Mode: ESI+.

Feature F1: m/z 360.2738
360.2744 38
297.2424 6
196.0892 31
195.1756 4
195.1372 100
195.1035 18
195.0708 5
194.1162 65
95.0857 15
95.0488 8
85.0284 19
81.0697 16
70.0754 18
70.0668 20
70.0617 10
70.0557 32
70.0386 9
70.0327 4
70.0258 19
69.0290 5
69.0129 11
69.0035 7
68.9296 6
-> Low-mass fragments fit 95.0857 C7H11+, 85.0284 C4H5O2+, 81.0697 C6H9+.

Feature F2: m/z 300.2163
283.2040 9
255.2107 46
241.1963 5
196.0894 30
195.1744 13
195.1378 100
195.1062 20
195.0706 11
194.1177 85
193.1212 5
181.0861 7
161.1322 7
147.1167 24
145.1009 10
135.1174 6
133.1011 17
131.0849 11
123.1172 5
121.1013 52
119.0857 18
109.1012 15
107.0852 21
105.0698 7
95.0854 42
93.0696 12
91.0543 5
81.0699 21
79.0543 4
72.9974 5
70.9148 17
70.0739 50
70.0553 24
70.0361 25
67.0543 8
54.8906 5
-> Ion formula probably C16H30NO4+. (p = 0.82).
Annotated peaks: m/z 195.1744 C13H23O+; m/z 195.1378 C12H19O2+; m/z 161.1322 C12H17+; m/z 147.1167 C11H15+; m/z 145.1009 C11H13+; m/z 135.1174 C10H15+; m/z 133.1011 C10H13+; m/z 131.0849 C10H11+; m/z 123.1172 C9H15+; m/z 121.1013 C9H13+; m/z 119.0857 C9H11+; m/z 109.1012 C8H13+; m/z 107.0852 C8H11+; m/z 105.0698 C8H9+; m/z 95.0854 C7H11+; m/z 93.0696 C7H9+; m/z 91.0543 C7H7+; m/z 81.0699 C6H9+; m/z 79.0543 C6H7+; m/z 67.0543 C5H7+

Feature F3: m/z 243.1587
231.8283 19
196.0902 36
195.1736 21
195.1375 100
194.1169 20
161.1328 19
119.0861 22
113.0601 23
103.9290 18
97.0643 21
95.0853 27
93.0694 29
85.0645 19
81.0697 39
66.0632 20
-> Ion formula probably C13H23O4+. (p = 0.69).
Possible structures for C13H22O4 [M+H]+ (probability): Disseminin B, CC(O)C(C)C(=O)C1COC2(C)OCC1C2C 0.13; Disseminin A, CC(O)C(C)C(=O)C1COC2OC(C)C(C)C21 0.08; something else 0.79
Annotated peaks: m/z 195.1375 C12H19O2+ (loss of CH4O2); m/z 161.1328 C12H17+ (loss of CH6O4); m/z 119.0861 C9H11+; m/z 113.0601 C6H9O2+; m/z 97.0643 C6H9O+; m/z 95.0853 C7H11+; m/z 93.0694 C7H9+; m/z 85.0645 C5H9O+; m/z 81.0697 C6H9+
